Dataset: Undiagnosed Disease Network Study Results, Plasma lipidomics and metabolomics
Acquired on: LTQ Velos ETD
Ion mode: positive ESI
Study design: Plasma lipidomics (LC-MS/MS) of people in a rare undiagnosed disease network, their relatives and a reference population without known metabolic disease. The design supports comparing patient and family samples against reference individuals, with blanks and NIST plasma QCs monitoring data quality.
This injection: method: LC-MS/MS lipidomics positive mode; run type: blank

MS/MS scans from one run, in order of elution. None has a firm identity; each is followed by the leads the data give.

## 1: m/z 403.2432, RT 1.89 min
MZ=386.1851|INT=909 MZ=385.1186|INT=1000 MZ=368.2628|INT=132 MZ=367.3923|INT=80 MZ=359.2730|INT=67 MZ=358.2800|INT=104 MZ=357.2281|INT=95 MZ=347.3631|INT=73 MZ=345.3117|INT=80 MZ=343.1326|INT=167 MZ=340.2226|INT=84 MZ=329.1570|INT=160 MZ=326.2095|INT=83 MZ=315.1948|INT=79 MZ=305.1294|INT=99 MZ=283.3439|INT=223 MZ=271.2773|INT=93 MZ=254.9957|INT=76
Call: Ion formula C19H35N2O7+; adduct and structure open. Another ion of the same compound would help confirm this. Much of the strong signal is not assigned to this ion.

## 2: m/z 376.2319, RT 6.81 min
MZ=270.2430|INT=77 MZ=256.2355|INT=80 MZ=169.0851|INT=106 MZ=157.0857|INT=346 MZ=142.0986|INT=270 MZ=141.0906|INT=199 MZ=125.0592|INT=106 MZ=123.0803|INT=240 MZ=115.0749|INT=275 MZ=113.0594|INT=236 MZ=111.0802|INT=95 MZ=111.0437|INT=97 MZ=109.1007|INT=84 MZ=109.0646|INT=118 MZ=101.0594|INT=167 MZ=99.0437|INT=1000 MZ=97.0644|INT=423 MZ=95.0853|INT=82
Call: Candidate ion formulas, none certain: C18H34NO7+ (score 0.82, explains 93%). Under C18H34NO7+: peaks explained: 270.2430 C16H32NO2+, 169.0851 C9H13O3+, 157.0857 C8H13O3+, 141.0906 C8H13O2+, 125.0592 C7H9O2+, 123.0803 C8H11O+, 115.0749 C6H11O2+, 113.0594 C6H9O2+, 111.0802 C7H11O+, 111.0437 C6H7O2+, 109.1007 C8H13+, 109.0646 C7H9O+, 101.0594 C5H9O2+, 99.0437 C5H7O2+, 97.0644 C6H9O+, 95.0853 C7H11+.

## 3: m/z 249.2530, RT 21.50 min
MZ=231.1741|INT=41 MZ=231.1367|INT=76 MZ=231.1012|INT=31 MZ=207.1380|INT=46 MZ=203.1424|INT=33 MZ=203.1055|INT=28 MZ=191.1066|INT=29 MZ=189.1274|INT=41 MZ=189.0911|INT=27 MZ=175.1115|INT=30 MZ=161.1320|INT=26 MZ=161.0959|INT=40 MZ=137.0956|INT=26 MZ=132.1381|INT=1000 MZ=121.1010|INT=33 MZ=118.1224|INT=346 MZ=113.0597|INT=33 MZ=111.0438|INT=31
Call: Low-mass fragments fit 132.1381 C7H18NO+, 118.1224 C6H16NO+.

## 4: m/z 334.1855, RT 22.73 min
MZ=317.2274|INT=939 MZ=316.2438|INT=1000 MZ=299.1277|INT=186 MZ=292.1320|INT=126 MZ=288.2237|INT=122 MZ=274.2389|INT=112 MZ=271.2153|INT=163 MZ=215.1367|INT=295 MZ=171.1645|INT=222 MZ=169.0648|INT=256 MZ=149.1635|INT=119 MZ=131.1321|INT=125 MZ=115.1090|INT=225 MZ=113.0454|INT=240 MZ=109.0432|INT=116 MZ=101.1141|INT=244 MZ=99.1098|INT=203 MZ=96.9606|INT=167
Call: Unknown.

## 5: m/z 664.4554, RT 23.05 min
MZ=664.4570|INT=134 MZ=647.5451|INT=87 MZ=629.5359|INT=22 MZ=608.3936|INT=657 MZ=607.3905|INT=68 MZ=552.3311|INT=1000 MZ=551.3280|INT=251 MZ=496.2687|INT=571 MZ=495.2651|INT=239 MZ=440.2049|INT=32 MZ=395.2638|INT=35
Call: Tentative composition C42H64O4P+. What was isolated is the M+1 isotope of that ion.

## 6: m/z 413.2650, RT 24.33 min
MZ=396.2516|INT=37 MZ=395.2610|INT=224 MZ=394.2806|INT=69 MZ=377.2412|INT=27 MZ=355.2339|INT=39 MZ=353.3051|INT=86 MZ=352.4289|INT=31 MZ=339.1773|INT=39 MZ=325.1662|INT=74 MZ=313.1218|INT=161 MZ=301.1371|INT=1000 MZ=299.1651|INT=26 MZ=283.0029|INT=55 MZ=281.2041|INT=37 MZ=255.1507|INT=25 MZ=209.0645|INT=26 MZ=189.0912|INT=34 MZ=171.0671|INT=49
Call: Tentative composition C24H38NaO4+.

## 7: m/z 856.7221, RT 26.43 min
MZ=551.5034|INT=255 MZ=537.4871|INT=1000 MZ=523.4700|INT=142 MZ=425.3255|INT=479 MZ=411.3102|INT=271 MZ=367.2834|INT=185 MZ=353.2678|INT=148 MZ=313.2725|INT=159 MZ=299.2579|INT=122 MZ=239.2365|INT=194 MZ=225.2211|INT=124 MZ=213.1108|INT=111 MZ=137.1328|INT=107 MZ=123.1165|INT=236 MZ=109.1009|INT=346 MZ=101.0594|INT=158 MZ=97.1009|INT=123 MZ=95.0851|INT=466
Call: C50H98NO9+; most likely C50H94O9 as [M+NH4]+. No structure assigned. Estimated probability 0.75.
Annotated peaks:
551.5034 C35H67O4+
537.4871 C34H65O4+
523.4700 C33H63O4+
425.3255 C25H45O5+
411.3102 C24H43O5+
367.2834 C22H39O4+
353.2678 C21H37O4+
313.2725 C19H37O3+
299.2579 C18H35O3+
239.2365 C16H31O+
225.2211 C15H29O+
213.1108 C11H17O4+
137.1328 C10H17+
123.1165 C9H15+
109.1009 C8H13+
101.0594 C5H9O2+
97.1009 C7H13+
95.0851 C7H11+
Chance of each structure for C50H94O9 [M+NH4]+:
CCCCCCCCCCCC(=O)OCC(COCC(COC(=O)CCCCCCCCC)OC(=O)CCCCCCCCC)OC(=O)CCCCCCCCCCC, p=0.18
CCCCCCCCCCCCCCCCCC(=O)OCC(COC(=O)CCCCCCCCCCCCCCCCC)OCC(COC(=O)CCC)OC(=O)CCC, p=0.05
none of these, p=0.77

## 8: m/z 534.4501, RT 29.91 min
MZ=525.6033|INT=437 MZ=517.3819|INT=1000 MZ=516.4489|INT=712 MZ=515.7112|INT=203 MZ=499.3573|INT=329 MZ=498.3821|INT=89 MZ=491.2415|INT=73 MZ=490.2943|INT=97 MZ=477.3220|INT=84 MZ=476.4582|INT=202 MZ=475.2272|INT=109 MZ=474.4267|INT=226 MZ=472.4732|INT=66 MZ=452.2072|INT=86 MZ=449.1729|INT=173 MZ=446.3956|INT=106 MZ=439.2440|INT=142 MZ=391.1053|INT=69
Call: Tentative composition C33H60NO4+.

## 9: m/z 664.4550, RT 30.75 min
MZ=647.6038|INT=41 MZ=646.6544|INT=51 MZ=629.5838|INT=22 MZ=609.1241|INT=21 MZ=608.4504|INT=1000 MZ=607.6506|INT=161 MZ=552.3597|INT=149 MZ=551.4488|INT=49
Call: Tentative composition C42H64O4P+. What was isolated is the M+1 isotope of that ion.

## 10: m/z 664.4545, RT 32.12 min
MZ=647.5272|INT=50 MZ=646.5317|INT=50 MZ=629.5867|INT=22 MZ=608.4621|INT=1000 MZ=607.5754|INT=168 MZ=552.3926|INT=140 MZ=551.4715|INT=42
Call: Tentative composition C42H64O4P+. What was isolated is the M+1 isotope of that ion.
